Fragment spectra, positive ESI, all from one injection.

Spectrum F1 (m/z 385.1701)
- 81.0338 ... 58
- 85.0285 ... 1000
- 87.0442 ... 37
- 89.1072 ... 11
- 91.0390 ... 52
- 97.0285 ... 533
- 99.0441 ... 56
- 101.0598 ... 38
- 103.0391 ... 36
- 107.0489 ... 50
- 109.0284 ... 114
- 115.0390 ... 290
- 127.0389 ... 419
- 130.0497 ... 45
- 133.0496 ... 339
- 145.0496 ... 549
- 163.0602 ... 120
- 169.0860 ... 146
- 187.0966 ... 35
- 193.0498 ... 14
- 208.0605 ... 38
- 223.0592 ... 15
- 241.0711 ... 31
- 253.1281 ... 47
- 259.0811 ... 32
Main product ions: 145.0496 C6H9O4+, 97.0285 C5H5O2+, 85.0285 C4H5O2+. Ion C15H29O11+, likely [M+H]+ of C15H28O11; structure open. It comes off at 32 s.

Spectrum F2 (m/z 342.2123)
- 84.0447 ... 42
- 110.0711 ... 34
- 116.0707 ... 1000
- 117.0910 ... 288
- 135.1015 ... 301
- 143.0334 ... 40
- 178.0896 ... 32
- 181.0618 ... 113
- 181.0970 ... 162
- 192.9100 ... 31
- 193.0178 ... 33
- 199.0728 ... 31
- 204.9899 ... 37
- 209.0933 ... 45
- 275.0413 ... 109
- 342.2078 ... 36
Tentative formulas, best first: C14H32NO8+ (score 0.50, explains 51%). By mass alone: 135.1015 C6H15O3+, 117.0910 C6H13O2+, 116.0707 C5H10NO2+. It comes off at 33 s.

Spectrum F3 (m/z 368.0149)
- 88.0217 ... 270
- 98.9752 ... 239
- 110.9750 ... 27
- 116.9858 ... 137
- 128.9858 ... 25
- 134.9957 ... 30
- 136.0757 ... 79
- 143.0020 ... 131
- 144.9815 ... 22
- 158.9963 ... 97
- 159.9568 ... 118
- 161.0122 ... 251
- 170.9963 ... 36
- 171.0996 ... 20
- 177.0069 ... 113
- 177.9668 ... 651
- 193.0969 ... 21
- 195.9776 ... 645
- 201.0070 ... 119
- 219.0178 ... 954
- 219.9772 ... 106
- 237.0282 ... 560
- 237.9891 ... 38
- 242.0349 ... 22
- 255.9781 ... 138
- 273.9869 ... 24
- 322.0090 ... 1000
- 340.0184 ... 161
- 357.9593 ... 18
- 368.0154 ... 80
Mass differences fit CH2O2 to 322.0090. By mass alone: 136.0757 C8H10NO+. It comes off at 35 s.

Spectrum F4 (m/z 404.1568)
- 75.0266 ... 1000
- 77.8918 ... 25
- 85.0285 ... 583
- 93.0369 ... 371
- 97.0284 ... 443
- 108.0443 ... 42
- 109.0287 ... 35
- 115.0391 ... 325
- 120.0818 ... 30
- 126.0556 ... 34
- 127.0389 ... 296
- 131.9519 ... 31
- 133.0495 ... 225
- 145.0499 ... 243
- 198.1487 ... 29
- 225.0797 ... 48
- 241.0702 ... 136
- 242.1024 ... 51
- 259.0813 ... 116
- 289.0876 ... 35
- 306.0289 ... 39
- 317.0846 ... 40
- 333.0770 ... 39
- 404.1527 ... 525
By mass alone: 133.0495 C5H9O4+, 127.0389 C6H7O3+, 115.0391 C5H7O3+, 97.0284 C5H5O2+, 85.0285 C4H5O2+. It comes off at 36 s.

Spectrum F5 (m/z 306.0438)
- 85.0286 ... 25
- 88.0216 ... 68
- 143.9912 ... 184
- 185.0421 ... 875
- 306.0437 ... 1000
Likely CN(C)C(=S)SC1OC(CO)C(O)C(O)C1O (C9H17NO5S2, [M+Na]+). It comes off at 37 s.
Possible structures for C9H17NO5S2 [M+Na]+ (probability): CN(C)C(=S)SC1OC(CO)C(O)C(O)C1O 75%; none of these 25%

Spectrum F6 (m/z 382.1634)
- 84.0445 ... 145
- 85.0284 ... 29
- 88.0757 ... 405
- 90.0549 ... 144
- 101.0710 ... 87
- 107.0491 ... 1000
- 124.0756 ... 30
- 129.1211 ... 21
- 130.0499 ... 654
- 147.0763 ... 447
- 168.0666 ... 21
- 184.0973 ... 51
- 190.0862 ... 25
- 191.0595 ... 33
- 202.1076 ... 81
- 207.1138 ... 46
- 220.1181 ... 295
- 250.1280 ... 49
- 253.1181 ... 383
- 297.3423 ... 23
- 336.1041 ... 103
Main product ions: 253.1181 C12H17N2O4+, 220.1181 C9H18NO5+, 147.0763 C5H11N2O3+, 130.0499 C5H8NO3+, 107.0491 C7H7O+, 88.0757 C4H10NO+. Best ion formula, uncertain: C17H24N3O7+. It comes off at 38 s.

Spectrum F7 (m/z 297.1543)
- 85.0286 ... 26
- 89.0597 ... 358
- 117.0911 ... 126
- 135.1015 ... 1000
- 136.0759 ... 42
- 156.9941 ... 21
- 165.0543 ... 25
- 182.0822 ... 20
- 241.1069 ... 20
Fragments: 135.1015 C6H15O3+, 117.0911 C6H13O2+, 89.0597 C4H9O2+. Best ion formula, uncertain: C12H25O8+. It comes off at 39 s.

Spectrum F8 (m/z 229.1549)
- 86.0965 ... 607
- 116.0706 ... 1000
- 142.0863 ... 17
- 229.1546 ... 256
Peaks explained: 116.0706 C5H10NO2+, 86.0965 C5H12N+. Tentatively H-Ile-Pro-OH, CCC(C)C(N)C(=O)N1CCCC1C(=O)O or a related isomer (C11H20N2O3, [M+H]+). It comes off at 39 s.
Possible structures for C11H20N2O3 [M+H]+ (probability): H-Ile-Pro-OH, CCC(C)C(N)C(=O)N1CCCC1C(=O)O 43%; Leucylproline, CC(C)CC(N)C(=O)N1CCCC1C(=O)O 24%; CC=C(NC(=O)C(N)CC(C)C)C(=O)OC (in silico) 3%; none of these 30%

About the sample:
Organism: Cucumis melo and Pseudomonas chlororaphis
MS platform: Q Exactive
Preparation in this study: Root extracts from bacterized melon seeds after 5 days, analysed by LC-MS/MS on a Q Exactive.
Sample: strain: FZB42; setting: root position: mitad; time: 5 days; material: seed root
Data set: Bacterized roots 3
